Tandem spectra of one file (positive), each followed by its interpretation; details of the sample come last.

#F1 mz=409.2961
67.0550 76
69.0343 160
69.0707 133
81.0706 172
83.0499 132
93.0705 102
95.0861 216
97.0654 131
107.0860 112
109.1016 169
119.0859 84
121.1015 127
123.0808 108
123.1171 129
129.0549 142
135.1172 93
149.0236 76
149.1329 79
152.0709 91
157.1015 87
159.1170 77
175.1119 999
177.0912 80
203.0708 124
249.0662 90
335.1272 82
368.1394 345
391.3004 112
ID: Low-mass fragments fit 159.1170 C12H15+, 157.1015 C12H13+, 152.0709 C8H10NO2+, 149.1329 C11H17+, 135.1172 C10H15+, 129.0549 C6H9O3+, 123.1171 C9H15+, 123.0808 C8H11O+, 121.1015 C9H13+, 119.0859 C9H11+, 109.1016 C8H13+, 107.0860 C8H11+, 97.0654 C6H9O+, 95.0861 C7H11+, 93.0705 C7H9+. Elutes at 2724 s.

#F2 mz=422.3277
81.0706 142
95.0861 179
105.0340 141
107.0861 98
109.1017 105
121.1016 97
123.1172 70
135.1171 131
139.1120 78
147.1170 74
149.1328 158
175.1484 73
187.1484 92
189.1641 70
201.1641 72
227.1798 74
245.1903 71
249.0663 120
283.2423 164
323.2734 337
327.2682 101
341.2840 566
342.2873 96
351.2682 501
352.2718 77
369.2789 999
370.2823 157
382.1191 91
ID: Low-mass fragments fit 149.1328 C11H17+, 147.1170 C11H15+, 139.1120 C9H15O+, 135.1171 C10H15+, 123.1172 C9H15+, 121.1016 C9H13+, 109.1017 C8H13+, 107.0861 C8H11+, 95.0861 C7H11+. Elutes at 2724 s.

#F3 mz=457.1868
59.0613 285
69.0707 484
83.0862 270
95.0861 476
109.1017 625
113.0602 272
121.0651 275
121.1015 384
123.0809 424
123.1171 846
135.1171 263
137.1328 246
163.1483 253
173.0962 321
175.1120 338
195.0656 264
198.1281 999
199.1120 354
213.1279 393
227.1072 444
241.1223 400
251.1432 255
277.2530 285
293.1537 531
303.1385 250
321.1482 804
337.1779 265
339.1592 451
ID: Low-mass fragments fit 173.0962 C12H13O+, 163.1483 C12H19+, 137.1328 C10H17+, 135.1171 C10H15+, 123.1171 C9H15+, 123.0809 C8H11O+, 121.1015 C9H13+, 121.0651 C8H9O+, 113.0602 C6H9O2+, 109.1017 C8H13+, 95.0861 C7H11+. Elutes at 2724 s.

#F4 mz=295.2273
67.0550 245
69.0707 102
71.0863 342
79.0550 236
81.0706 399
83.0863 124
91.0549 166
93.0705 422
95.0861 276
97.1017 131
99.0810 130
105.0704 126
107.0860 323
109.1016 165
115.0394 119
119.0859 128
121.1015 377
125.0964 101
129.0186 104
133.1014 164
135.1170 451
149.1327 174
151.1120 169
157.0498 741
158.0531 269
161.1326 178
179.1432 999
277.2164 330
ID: Low-mass fragments fit 161.1326 C12H17+, 151.1120 C10H15O+, 149.1327 C11H17+, 135.1170 C10H15+, 133.1014 C10H13+, 125.0964 C8H13O+, 121.1015 C9H13+, 119.0859 C9H11+, 115.0394 C5H7O3+, 109.1016 C8H13+, 107.0860 C8H11+, 105.0704 C8H9+, 99.0810 C6H11O+, 97.1017 C7H13+, 95.0861 C7H11+, 93.0705 C7H9+, 91.0549 C7H7+. Possible markers: 91.0549 (benzyl or tropylium). Elutes at 2725 s.

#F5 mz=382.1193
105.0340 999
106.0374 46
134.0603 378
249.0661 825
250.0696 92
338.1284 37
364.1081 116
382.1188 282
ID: Unknown. Elutes at 2726 s.

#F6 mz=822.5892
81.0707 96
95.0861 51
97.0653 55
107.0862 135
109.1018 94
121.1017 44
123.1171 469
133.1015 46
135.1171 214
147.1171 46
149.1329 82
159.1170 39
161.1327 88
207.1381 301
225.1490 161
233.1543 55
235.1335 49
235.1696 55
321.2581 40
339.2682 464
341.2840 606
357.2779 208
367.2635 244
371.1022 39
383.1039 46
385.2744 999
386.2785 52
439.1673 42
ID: Low-mass fragments fit 161.1327 C12H17+, 149.1329 C11H17+, 135.1171 C10H15+, 123.1171 C9H15+, 109.1018 C8H13+, 107.0862 C8H11+, 97.0653 C6H9O+, 95.0861 C7H11+. Elutes at 2727 s.

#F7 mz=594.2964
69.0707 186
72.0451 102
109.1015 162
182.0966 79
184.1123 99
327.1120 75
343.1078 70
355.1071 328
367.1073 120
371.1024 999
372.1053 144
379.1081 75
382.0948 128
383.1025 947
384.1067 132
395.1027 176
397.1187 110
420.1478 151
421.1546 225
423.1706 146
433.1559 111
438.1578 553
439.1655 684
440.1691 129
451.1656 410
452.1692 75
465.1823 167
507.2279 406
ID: Low-mass fragments fit 109.1015 C8H13+. Elutes at 2728 s.

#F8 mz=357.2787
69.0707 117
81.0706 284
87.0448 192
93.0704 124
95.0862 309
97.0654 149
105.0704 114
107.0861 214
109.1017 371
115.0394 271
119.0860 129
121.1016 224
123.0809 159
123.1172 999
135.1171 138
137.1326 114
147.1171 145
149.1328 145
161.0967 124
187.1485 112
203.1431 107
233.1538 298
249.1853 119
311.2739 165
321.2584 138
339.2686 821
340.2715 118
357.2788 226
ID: Low-mass fragments fit 149.1328 C11H17+, 147.1171 C11H15+, 137.1326 C10H17+, 135.1171 C10H15+, 123.1172 C9H15+, 123.0809 C8H11O+, 121.1016 C9H13+, 119.0860 C9H11+, 115.0394 C5H7O3+, 109.1017 C8H13+, 107.0861 C8H11+, 105.0704 C8H9+, 97.0654 C6H9O+, 95.0862 C7H11+, 93.0704 C7H9+. Elutes at 2729 s.

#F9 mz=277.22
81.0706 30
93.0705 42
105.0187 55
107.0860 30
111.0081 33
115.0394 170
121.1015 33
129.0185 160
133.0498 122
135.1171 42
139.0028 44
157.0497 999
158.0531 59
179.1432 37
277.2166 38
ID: Unknown. Elutes at 2731 s.

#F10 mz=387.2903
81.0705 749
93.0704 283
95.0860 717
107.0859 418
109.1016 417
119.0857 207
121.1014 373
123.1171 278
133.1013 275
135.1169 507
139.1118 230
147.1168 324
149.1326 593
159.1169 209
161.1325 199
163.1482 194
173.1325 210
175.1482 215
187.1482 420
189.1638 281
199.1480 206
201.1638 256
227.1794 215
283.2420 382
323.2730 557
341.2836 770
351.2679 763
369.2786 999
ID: Low-mass fragments fit 173.1325 C13H17+, 163.1482 C12H19+, 161.1325 C12H17+, 159.1169 C12H15+, 149.1326 C11H17+, 147.1168 C11H15+, 139.1118 C9H15O+, 135.1169 C10H15+, 133.1013 C10H13+, 123.1171 C9H15+, 121.1014 C9H13+, 119.0857 C9H11+, 109.1016 C8H13+, 107.0859 C8H11+, 95.0860 C7H11+, 93.0704 C7H9+, 81.0705 C6H9+. Elutes at 2731 s.

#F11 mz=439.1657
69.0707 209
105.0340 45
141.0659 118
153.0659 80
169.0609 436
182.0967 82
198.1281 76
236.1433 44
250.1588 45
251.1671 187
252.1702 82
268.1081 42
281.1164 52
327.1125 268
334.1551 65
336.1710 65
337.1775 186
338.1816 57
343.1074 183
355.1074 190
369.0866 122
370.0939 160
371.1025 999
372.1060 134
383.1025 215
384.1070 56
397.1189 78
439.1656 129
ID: Low-mass fragments fit 169.0609 C7H9N2O3+, 153.0659 C7H9N2O2+, 141.0659 C6H9N2O2+. Elutes at 2731 s.

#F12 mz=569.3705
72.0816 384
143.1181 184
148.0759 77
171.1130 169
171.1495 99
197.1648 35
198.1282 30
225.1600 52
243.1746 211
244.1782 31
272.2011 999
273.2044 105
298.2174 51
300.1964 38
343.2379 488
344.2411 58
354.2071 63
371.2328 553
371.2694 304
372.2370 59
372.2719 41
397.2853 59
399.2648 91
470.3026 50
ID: Low-mass fragments fit 171.1495 C9H19N2O+, 171.1130 C8H15N2O2+, 143.1181 C7H15N2O+. Elutes at 2732 s.

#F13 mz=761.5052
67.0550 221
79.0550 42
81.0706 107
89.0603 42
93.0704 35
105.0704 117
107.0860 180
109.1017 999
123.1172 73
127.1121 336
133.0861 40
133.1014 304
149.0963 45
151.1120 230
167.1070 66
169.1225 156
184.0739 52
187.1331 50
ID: Low-mass fragments fit 169.1225 C10H17O2+, 167.1070 C10H15O2+, 151.1120 C10H15O+, 133.1014 C10H13+, 127.1121 C8H15O+, 123.1172 C9H15+, 109.1017 C8H13+, 107.0860 C8H11+, 105.0704 C8H9+. Elutes at 2733 s.

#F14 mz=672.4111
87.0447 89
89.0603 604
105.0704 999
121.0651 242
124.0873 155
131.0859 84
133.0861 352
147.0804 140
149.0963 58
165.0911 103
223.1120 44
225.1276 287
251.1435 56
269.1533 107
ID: Low-mass fragments fit 149.0963 C10H13O+, 147.0804 C10H11O+, 133.0861 C6H13O3+, 131.0859 C10H11+, 124.0873 C6H10N3+, 121.0651 C8H9O+, 105.0704 C8H9+, 89.0603 C4H9O2+. Possible markers: 133.0861 (polyethylene glycol unit), 89.0603 (polyethylene glycol unit). Elutes at 2734 s.

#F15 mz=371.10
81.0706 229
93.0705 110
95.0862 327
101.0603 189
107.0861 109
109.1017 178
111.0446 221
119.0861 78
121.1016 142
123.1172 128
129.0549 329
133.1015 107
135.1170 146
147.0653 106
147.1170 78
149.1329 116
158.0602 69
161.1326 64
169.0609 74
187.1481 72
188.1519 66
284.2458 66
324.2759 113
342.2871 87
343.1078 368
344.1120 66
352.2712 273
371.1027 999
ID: Low-mass fragments fit 169.0609 C7H9N2O3+, 161.1326 C12H17+, 149.1329 C11H17+, 147.1170 C11H15+, 147.0653 C6H11O4+, 135.1170 C10H15+, 133.1015 C10H13+, 129.0549 C6H9O3+, 123.1172 C9H15+, 121.1016 C9H13+, 119.0861 C9H11+, 111.0446 C6H7O2+, 109.1017 C8H13+, 107.0861 C8H11+, 101.0603 C5H9O2+, 95.0862 C7H11+, 93.0705 C7H9+. Elutes at 2734 s.

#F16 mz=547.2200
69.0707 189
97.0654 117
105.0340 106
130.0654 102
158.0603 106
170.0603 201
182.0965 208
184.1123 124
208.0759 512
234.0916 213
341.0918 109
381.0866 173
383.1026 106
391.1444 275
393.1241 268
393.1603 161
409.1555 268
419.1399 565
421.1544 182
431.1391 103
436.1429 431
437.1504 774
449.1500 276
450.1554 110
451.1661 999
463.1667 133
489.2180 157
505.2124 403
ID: Low-mass fragments fit 130.0654 C9H8N+, 97.0654 C6H9O+. Elutes at 2738 s.

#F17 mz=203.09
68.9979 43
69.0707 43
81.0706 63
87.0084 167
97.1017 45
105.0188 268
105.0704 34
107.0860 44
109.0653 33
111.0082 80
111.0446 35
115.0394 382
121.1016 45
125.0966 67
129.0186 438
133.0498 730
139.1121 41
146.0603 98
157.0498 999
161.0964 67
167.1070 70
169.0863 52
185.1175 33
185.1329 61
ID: Low-mass fragments fit 169.0863 C9H13O3+, 157.0498 C7H9O4+, 133.0498 C5H9O4+, 129.0186 C5H5O4+, 125.0966 C8H13O+, 115.0394 C5H7O3+, 105.0188 C3H5O4+. Elutes at 2739 s.

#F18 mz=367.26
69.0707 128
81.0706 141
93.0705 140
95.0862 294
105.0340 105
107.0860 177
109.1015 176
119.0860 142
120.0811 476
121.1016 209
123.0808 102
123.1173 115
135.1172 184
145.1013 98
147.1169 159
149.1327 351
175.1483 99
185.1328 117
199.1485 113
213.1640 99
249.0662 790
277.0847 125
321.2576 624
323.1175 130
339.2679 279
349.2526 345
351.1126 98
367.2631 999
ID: Low-mass fragments fit 149.1327 C11H17+, 147.1169 C11H15+, 145.1013 C11H13+, 135.1172 C10H15+, 123.1173 C9H15+, 123.0808 C8H11O+, 121.1016 C9H13+, 120.0811 C8H10N+, 119.0860 C9H11+, 109.1015 C8H13+, 107.0860 C8H11+, 95.0862 C7H11+, 93.0705 C7H9+. Possible markers: 120.0811 (phenylalanine immonium). Elutes at 2740 s.

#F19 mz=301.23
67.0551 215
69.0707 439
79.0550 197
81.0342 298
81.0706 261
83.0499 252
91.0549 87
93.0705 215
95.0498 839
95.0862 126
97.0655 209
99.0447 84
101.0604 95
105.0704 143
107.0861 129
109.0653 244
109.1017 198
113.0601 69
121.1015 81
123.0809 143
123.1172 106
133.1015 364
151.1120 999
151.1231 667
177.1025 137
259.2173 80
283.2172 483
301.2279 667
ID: Low-mass fragments fit 123.1172 C9H15+, 109.1017 C8H13+, 107.0861 C8H11+, 101.0604 C5H9O2+, 99.0447 C5H7O2+, 97.0655 C6H9O+, 95.0862 C7H11+, 95.0498 C6H7O+, 93.0705 C7H9+. Elutes at 2741 s.

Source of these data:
Species: Aspergillus terreus
Acquired on: Q Exactive
Dataset: FAC-MS A terreus
Tags: FAC-MS
Repository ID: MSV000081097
